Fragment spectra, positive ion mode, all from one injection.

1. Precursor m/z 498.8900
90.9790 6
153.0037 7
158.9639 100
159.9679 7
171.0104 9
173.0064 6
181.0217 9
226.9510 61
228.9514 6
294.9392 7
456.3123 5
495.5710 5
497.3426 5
Likely inorganic or metal-containing ion. Elutes at 2652 s.

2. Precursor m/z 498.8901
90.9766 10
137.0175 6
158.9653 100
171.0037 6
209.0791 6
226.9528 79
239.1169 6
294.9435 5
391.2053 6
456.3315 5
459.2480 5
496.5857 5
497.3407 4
Likely inorganic or metal-containing ion. Elutes at 2653 s.

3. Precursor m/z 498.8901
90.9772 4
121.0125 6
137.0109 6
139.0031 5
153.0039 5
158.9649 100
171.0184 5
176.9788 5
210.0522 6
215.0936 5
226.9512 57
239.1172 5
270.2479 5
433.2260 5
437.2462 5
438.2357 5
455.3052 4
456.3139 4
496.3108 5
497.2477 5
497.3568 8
Likely inorganic or metal-containing ion. Elutes at 2654 s.

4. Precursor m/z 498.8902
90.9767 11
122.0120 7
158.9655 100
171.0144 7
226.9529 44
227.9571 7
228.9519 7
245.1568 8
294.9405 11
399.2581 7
Likely inorganic or metal-containing ion. Elutes at 2656 s.

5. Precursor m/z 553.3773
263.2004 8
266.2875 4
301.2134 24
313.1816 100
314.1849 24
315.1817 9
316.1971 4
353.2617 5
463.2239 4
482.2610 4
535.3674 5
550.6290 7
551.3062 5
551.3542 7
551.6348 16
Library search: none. Tentative formulas, best first: C32H49N4O4+, score 0.16. Elutes at 2670 s.

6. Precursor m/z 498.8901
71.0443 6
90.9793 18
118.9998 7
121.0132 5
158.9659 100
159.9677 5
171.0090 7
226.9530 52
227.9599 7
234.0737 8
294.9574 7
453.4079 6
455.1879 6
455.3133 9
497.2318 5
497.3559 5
Likely inorganic or metal-containing ion. Elutes at 2676 s.

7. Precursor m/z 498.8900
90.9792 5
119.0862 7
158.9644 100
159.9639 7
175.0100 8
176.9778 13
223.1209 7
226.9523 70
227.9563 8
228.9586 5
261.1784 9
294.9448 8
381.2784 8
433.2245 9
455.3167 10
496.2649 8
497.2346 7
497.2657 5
Likely inorganic or metal-containing ion. Elutes at 2677 s.

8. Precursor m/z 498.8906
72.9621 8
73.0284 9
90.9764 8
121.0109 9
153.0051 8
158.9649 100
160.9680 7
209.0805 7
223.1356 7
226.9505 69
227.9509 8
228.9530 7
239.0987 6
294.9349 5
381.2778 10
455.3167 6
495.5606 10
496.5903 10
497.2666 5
Likely inorganic or metal-containing ion. Elutes at 2680 s.

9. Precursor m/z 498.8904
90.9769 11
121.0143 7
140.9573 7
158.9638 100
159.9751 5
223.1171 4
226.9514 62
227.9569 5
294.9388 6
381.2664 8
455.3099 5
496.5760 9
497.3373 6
Likely inorganic or metal-containing ion. Elutes at 2682 s.

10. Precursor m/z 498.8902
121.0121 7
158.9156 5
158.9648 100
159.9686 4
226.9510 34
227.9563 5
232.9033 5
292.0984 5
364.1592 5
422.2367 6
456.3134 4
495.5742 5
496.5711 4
Likely inorganic or metal-containing ion. Elutes at 2683 s.

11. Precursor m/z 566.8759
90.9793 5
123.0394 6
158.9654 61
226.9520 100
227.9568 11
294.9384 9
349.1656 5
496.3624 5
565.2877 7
Likely inorganic or metal-containing ion. Elutes at 2683 s.

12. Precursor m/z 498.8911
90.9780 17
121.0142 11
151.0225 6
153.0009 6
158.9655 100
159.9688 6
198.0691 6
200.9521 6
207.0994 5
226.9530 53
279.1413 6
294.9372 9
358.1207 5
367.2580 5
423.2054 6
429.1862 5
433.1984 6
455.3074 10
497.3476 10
Likely inorganic or metal-containing ion. Elutes at 2684 s.

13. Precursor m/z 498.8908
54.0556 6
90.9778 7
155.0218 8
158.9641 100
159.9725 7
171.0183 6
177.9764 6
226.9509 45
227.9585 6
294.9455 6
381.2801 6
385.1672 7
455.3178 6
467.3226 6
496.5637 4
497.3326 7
Likely inorganic or metal-containing ion. Elutes at 2686 s.

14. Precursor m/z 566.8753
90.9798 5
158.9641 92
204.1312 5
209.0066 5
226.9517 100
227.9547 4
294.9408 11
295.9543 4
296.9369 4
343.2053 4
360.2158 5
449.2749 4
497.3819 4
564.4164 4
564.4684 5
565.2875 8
Likely inorganic or metal-containing ion. Elutes at 2686 s.

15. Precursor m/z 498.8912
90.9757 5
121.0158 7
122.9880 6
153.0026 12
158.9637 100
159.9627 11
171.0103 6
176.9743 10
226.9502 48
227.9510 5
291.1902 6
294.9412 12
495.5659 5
Likely inorganic or metal-containing ion. Elutes at 2689 s.

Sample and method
Organism: Pseudomonas aeruginosa
Mass spectrometer: maXis
Preparation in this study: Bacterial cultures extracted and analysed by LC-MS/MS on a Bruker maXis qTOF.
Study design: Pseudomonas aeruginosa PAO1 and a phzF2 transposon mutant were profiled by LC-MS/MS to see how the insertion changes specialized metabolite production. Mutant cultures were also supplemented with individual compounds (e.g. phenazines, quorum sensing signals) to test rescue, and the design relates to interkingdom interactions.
Treatment: phenazine-1-carboxamide
Strain: PAO1
Genotype: wild type
Dataset: Paeruginosa PAO1 - PhzF2 metabolomics
